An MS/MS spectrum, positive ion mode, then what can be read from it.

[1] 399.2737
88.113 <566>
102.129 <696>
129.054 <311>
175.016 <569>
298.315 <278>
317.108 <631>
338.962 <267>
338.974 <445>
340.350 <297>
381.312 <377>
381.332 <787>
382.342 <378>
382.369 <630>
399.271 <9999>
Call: Fragments with one fitting formula: 102.129 C6H16N+, 88.113 C5H14N+. Retention time: 4.0 min.

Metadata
Sample origin: Mus musculus
Time: 24 weeks of age
Material: dorsal root ganglia
Treatment: control diet
Strain: C57BL/6
Project: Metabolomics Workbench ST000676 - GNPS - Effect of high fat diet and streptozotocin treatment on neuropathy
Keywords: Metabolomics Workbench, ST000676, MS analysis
